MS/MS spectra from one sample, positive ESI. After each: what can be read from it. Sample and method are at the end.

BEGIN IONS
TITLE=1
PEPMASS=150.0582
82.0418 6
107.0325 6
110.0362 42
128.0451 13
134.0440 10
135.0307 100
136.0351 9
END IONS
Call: The ion is C5H12NO2S+. A better scan would help confirm this. Much of the strong signal is not assigned to this ion. RT = 21 s

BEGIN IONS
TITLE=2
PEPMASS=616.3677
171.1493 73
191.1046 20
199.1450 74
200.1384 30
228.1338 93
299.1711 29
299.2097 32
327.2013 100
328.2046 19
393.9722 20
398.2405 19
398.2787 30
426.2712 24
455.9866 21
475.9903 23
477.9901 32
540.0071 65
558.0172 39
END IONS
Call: Fragments with one fitting formula: 171.1493 C9H19N2O+. No confident formula. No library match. RT = 156 s

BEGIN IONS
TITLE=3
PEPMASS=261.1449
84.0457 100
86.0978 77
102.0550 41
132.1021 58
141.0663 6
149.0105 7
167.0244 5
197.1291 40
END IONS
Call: Ion formula probably C11H21N2O5+. A better scan would help confirm this. RT = 44 s

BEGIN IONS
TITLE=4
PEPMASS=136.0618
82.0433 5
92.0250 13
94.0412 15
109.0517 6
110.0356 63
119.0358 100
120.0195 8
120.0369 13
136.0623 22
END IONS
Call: The ion is C5H6N5+. A better scan would help confirm this. (p = 0.98). RT = 19 s.
Peak assignments: 136.0623 = C5H6N5+ precursor; 119.0358 = C5H3N4+ (NH3 lost); 109.0517 = C4H5N4+ (HCN lost); 92.0250 = C4H2N3+ (CH4N2 lost)

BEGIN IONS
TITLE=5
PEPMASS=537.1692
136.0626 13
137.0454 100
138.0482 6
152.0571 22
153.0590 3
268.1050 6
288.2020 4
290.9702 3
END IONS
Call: Ion formula probably C20H25N8O10+. (p = 0.76). RT = 23 s.
Peak assignments: 152.0571 = C5H6N5O+; 136.0626 = C5H6N5+

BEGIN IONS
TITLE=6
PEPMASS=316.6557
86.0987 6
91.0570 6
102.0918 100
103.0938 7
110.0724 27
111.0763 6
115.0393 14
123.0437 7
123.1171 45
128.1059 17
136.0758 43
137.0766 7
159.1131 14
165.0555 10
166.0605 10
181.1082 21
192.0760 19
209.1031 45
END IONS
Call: Fragments with one fitting formula: 115.0393 C5H7O3+, 102.0918 C5H12NO+. No confident formula. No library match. RT = 145 s

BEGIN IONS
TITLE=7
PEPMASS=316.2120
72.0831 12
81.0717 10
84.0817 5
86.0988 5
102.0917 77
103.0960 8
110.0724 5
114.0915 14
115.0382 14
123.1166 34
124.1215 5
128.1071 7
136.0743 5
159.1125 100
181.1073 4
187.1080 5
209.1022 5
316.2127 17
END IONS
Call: Likely formula C16H29NO5 ([M+H]+, ion C16H30NO5+). A better scan would help confirm this. (p = 0.85). RT = 146 s.
Peak assignments: 316.2127 = C16H30NO5+ precursor; 128.1071 = C7H14NO+ (C9H16O4 lost); 123.1166 = C9H15+ (C7H15NO5 lost); 115.0382 = C5H7O3+; 114.0915 = C6H12NO+; 102.0917 = C5H12NO+; 84.0817 = C5H10N+
Possible structures for C16H29NO5 [M+H]+ (probability): 9% COC(=O)CCC(=O)OCCN1C(C)(C)CC(O)CC1(C)C; 3% CC1(C)CC(OC(=O)CCCC(=O)O)CC(C)(C)N1CCO (in silico); 88% something else

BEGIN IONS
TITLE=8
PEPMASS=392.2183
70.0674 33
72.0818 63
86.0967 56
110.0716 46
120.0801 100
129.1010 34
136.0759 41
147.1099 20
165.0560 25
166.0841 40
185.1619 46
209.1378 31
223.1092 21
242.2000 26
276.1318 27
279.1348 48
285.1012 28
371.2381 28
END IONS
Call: [M+H]+ of C20H29N3O5; a weak lead is Ile-Pro-Tyr, CCC(C)C(N)C(=O)N1CCCC1C(=O)NC(Cc1ccc(O)cc1)C(=O)O or something close to it. A better scan would help confirm this. (p = 0.52). RT = 171 s.
Peak assignments: 279.1348 = C14H19N2O4+ (C6H11NO lost); 209.1378 = C9H21O5+ (C11H9N3 lost); 136.0759 = C8H10NO+; 120.0801 = C8H10N+; 110.0716 = C5H8N3+; 86.0967 = C5H12N+; 72.0818 = C4H10N+
Possible structures for C20H29N3O5 [M+H]+ (probability): 10% Ile-Pro-Tyr, CCC(C)C(N)C(=O)N1CCCC1C(=O)NC(Cc1ccc(O)cc1)C(=O)O; 4% Leu-Pro-Tyr, CC(C)CC(N)C(=O)N1CCCC1C(=O)NC(Cc1ccc(O)cc1)C(=O)O; 86% something else

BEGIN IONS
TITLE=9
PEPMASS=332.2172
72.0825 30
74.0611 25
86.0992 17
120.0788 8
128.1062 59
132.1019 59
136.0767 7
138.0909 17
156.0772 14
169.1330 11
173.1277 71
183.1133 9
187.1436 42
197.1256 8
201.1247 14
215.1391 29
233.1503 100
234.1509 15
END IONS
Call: Likely formula C15H29N3O5 ([M+H]+, ion C15H30N3O5+). Class: Polypeptides. (p = 0.99). RT = 164 s.
Peak assignments: 233.1503 = C10H21N2O4+ (C5H9NO lost); 215.1391 = C10H19N2O3+ (C5H11NO2 lost); 187.1436 = C9H19N2O2+ (C6H11NO3 lost); 183.1133 = C9H15N2O2+ (C6H15NO3 lost); 173.1277 = C8H17N2O2+ (C7H13NO3 lost); 169.1330 = C9H17N2O+ (C6H13NO4 lost); 156.0772 = C6H10N3O2+ (C9H20O3 lost); 138.0909 = C8H12NO+ (C7H18N2O4 lost); 136.0767 = C8H10NO+ (C7H20N2O4 lost); 132.1019 = C6H14NO2+; 128.1062 = C7H14NO+
Possible structures for C15H29N3O5 [M+H]+ (probability): 9% Val-Thr-Ile, CCC(C)C(NC(=O)C(NC(=O)C(N)C(C)C)C(C)O)C(=O)O; 4% Val-Thr-Leu, CC(C)CC(NC(=O)C(NC(=O)C(N)C(C)C)C(C)O)C(=O)O; 87% something else

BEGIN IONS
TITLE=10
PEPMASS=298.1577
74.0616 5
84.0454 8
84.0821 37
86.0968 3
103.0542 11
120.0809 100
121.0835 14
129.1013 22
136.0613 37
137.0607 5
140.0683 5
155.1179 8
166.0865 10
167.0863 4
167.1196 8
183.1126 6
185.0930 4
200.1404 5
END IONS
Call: Fragments with one fitting formula: 155.1179 C8H15N2O+, 120.0809 C8H10N+, 103.0542 C8H7+. No confident formula. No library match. RT = 67 s

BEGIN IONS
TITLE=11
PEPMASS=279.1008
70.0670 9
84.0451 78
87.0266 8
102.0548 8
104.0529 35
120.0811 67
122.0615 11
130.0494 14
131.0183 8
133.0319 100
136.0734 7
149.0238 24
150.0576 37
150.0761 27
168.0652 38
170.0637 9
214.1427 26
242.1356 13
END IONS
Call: [M+H]+ of C10H18N2O5S, probably gamma-Glutamylmethionine, CSCCC(NC(=O)CCC(N)C(=O)O)C(=O)O. Class: Carboxylic acids and derivatives. (p = 0.75). RT = 30 s.
Peak assignments: 170.0637 = C8H12NOS+ (C2H7NO4 lost); 168.0652 = C8H10NO3+ (C2H9NO2S lost); 150.0761 = C5H12NO4+ (C5H7NOS lost); 150.0576 = C5H12NO2S+ (piece *NC(CCSC)C(=O)O); 149.0238 = C8H5O3+ (C2H14N2O2S lost); 133.0319 = C5H9O2S+ (piece *C(CCSC)C(=O)O); 130.0494 = C5H8NO3+ (piece *C(=O)CCC(N)C(=O)O); 120.0811 = C8H10N+ (C2H9NO5S lost); 104.0529 = C4H10NS+ (C6H9NO5 lost); 102.0548 = C4H8NO2+ (piece *CCC(N)C(=O)O); 87.0266 = C4H7S+ (C6H12N2O5 lost); 84.0451 = C4H6NO+ (C6H13NO4S lost)
Possible structures for C10H18N2O5S [M+H]+ (probability): 75% gamma-Glutamylmethionine, CSCCC(NC(=O)CCC(N)C(=O)O)C(=O)O; 25% something else

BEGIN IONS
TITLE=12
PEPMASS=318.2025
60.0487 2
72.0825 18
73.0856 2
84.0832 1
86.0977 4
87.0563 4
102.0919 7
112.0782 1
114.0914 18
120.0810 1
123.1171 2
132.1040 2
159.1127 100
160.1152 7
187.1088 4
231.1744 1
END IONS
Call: Likely formula C14H27N3O5 ([M+H]+, ion C14H28N3O5+). A better scan would help confirm this. (p = 0.93). RT = 147 s.
Peak assignments: 159.1127 = C7H15N2O2+ (C7H13NO3 lost); 114.0914 = C6H12NO+; 102.0919 = C5H12NO+
Possible structures for C14H27N3O5 [M+H]+ (probability): 7% Ser-Val-Leu, CC(C)CC(NC(=O)C(NC(=O)C(N)CO)C(C)C)C(=O)O; 5% Ser-Val-Ile, CCC(C)C(NC(=O)C(NC(=O)C(N)CO)C(C)C)C(=O)O; 88% something else

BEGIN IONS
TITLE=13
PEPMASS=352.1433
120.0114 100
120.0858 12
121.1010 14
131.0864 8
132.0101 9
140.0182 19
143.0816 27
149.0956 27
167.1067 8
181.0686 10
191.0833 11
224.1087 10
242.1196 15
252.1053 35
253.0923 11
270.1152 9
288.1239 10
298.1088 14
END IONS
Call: Likely formula C14H25NO7S ([M+H]+, ion C14H26NO7S+). (p = 0.77). RT = 164 s.
Peak assignments: 270.1152 = C13H20NO3S+ (CH6O4 lost); 252.1053 = C13H18NO2S+ (CH8O5 lost); 181.0686 = C10H13OS+ (C4H13NO6 lost); 167.1067 = C10H15O2+ (C4H11NO5S lost); 149.0956 = C10H13O+; 140.0182 = C2H6NO6+; 131.0864 = C10H11+; 121.1010 = C9H13+; 120.0114 = C3H6NO2S+

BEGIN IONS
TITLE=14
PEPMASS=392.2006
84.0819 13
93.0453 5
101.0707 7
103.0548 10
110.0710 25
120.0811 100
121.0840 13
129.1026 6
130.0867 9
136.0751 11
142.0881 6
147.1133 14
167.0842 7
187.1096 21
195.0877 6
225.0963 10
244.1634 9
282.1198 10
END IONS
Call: Fragments with one fitting formula: 130.0867 C6H12NO2+, 129.1026 C6H13N2O+, 120.0811 C8H10N+, 110.0710 C5H8N3+, 103.0548 C8H7+, 101.0707 C4H9N2O+, 93.0453 C5H5N2+. Candidate ion formulas, none certain: C20H30N3O3S+ 0.23. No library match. RT = 156 s

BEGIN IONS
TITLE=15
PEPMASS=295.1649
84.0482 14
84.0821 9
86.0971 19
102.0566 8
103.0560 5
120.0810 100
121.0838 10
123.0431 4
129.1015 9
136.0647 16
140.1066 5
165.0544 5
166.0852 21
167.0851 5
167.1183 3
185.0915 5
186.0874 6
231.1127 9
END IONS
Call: Likely formula C15H22N2O4 ([M+H]+, ion C15H23N2O4+). Class: Carboxylic acids and derivatives. (p = 0.79). RT = 68 s.
Peak assignments: 231.1127 = C13H15N2O2+ (C2H8O2 lost); 185.0915 = C8H13N2O3+ (C7H10O lost); 167.0851 = C13H11+ (C2H12N2O4 lost); 165.0544 = C9H9O3+ (C6H14N2O lost); 140.1066 = C8H14NO+ (C7H9NO3 lost); 129.1015 = C6H13N2O+ (C9H10O3 lost); 123.0431 = C7H7O2+ (C8H16N2O2 lost); 120.0810 = C8H10N+ (C7H13NO4 lost); 86.0971 = C5H12N+
Possible structures for C15H22N2O4 [M+H]+ (probability): 12% H-Leu-Tyr-OH, CC(C)CC(N)C(=O)NC(Cc1ccc(O)cc1)C(=O)O; 3% Ile-Tyr, CCC(C)C(N)C(=O)NC(Cc1ccc(O)cc1)C(=O)O; 85% something else

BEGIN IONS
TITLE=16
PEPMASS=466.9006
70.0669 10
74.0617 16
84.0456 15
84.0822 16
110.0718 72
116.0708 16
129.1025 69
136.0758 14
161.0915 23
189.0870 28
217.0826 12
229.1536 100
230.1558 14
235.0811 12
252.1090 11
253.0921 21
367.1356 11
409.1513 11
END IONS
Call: Fragments with one fitting formula: 161.0915 C6H13N2O3+, 136.0758 C8H10NO+, 129.1025 C6H13N2O+, 116.0708 C5H10NO2+. No confident formula. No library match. RT = 167 s

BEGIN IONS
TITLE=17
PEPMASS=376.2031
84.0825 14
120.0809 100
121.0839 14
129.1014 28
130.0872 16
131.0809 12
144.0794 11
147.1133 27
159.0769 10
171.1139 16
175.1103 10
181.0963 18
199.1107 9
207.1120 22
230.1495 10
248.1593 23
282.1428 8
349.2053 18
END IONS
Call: Fragments with one fitting formula: 131.0809 C5H11N2O2+, 120.0809 C8H10N+. No confident formula. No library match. RT = 143 s

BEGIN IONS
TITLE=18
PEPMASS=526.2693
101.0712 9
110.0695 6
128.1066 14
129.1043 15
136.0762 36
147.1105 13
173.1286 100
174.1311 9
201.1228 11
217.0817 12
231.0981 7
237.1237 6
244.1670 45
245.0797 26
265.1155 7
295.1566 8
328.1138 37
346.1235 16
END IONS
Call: Fragments with one fitting formula: 173.1286 C8H17N2O2+, 136.0762 C8H10NO+, 101.0712 C4H9N2O+. No confident formula. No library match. RT = 166 s

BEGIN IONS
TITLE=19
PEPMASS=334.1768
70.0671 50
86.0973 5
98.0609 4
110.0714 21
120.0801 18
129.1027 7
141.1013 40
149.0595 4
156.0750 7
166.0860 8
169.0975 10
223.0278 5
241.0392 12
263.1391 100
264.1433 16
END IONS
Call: Likely formula C17H23N3O4 ([M+H]+, ion C17H24N3O4+). A better scan would help confirm this. (p = 0.87). RT = 157 s.
Peak assignments: 263.1391 = C14H19N2O3+ (C3H5NO lost); 169.0975 = C8H13N2O2+ (C9H11NO2 lost); 166.0860 = C9H12NO2+ (C8H12N2O2 lost); 149.0595 = C9H9O2+ (C8H15N3O2 lost); 141.1013 = C7H13N2O+ (C10H11NO3 lost); 129.1027 = C6H13N2O+; 120.0801 = C8H10N+; 110.0714 = C5H8N3+; 98.0609 = C5H8NO+; 86.0973 = C5H12N+
Possible structures for C17H23N3O4 [M+H]+ (probability): 9% Ala-Pro-Phe, CC(N)C(=O)N1CCCC1C(=O)NC(Cc1ccccc1)C(=O)O; 4% Ala-Phe-Pro, CC(N)C(=O)NC(Cc1ccccc1)C(=O)N1CCCC1C(=O)O; 87% something else

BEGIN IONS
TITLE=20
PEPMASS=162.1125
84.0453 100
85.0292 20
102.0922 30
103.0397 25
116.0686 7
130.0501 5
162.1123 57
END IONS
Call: The ion is C7H16NO3+. A better scan would help confirm this. (p = 0.98). RT = 15 s.
Peak assignments: 162.1123 = C7H16NO3+ precursor; 103.0397 = C4H7O3+ (C3H9N lost); 102.0922 = C5H12NO+ (C2H4O2 lost); 85.0292 = C4H5O2+ (C3H11NO lost); 84.0453 = C4H6NO+ (C3H10O2 lost)

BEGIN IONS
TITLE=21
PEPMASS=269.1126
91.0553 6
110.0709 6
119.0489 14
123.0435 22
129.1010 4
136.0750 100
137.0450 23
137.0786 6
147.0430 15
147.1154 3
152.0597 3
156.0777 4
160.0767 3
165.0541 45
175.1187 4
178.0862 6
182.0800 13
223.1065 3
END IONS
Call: [M+H]+ of C12H16N2O5; a weak lead is Ser-Tyr, NC(CO)C(=O)NC(Cc1ccc(O)cc1)C(=O)O or something close to it. Class: Carboxylic acids and derivatives. (p = 0.57). RT = 25 s.
Peak assignments: 178.0862 = C10H12NO2+ (C2H5NO3 lost); 165.0541 = C9H9O3+ (C3H8N2O2 lost); 137.0450 = C4H9O5+ (C8H8N2 lost); 136.0750 = C8H10NO+ (C4H7NO4 lost); 123.0435 = C7H7O2+ (C5H10N2O3 lost); 119.0489 = C8H7O+ (C4H10N2O4 lost)
Possible structures for C12H16N2O5 [M+H]+ (probability): 57% Ser-Tyr, NC(CO)C(=O)NC(Cc1ccc(O)cc1)C(=O)O; 3% Tyrosyl-Serine, NC(Cc1ccc(O)cc1)C(=O)NC(CO)C(=O)O; 40% something else

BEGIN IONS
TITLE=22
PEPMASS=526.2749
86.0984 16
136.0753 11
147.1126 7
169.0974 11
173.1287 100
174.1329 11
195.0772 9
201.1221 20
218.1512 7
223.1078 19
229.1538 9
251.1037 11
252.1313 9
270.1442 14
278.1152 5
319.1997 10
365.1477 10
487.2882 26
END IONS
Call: Fragments with one fitting formula: 173.1287 C8H17N2O2+, 169.0974 C8H13N2O2+, 147.1126 C6H15N2O2+. No confident formula. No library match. RT = 162 s

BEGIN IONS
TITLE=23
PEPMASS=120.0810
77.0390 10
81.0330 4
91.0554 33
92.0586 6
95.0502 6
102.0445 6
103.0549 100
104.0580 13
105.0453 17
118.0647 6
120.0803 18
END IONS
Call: The ion is C8H10N+. A better scan would help confirm this. (p = 0.98). RT = 32 s.
Peak assignments: 120.0803 = C8H10N+ precursor; 103.0549 = C8H7+ (NH3 lost); 77.0390 = C6H5+ (C2H5N lost)

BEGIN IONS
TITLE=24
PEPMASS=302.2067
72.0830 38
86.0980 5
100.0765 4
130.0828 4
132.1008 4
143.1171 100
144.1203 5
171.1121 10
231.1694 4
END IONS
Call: Likely formula C14H27N3O4 ([M+H]+, ion C14H28N3O4+). A better scan would help confirm this. (p = 0.90). RT = 150 s.
Peak assignments: 171.1121 = C8H15N2O2+ (C6H13NO2 lost); 143.1171 = C7H15N2O+ (C7H13NO3 lost)
Possible structures for C14H27N3O4 [M+H]+ (probability): 10% Ala-Leu-Val, CC(C)CC(NC(=O)C(C)N)C(=O)NC(C(=O)O)C(C)C; 9% Ala-Ile-Val, CCC(C)C(NC(=O)C(C)N)C(=O)NC(C(=O)O)C(C)C; 81% something else

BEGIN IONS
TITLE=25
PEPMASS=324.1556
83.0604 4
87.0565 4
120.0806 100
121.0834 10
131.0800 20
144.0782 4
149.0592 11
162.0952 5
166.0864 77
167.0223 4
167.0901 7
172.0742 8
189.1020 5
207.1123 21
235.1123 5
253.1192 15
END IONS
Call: [M+H]+ of C15H21N3O5; probably Ala-Ser-Phe, CC(N)C(=O)NC(CO)C(=O)NC(Cc1ccccc1)C(=O)O or a near isomer. Class: Polypeptides. (p = 0.77). RT = 82 s.
Peak assignments: 253.1192 = C12H17N2O4+ (C3H5NO lost); 207.1123 = C11H15N2O2+ (C4H7NO3 lost); 189.1020 = C11H13N2O+ (C4H9NO4 lost); 166.0864 = C9H12NO2+ (C6H10N2O3 lost); 149.0592 = C9H9O2+ (C6H13N3O3 lost); 120.0806 = C8H10N+
Possible structures for C15H21N3O5 [M+H]+ (probability): 77% Ala-Ser-Phe, CC(N)C(=O)NC(CO)C(=O)NC(Cc1ccccc1)C(=O)O; 23% something else

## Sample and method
Species: Mus musculus
MS platform: impact
Preparation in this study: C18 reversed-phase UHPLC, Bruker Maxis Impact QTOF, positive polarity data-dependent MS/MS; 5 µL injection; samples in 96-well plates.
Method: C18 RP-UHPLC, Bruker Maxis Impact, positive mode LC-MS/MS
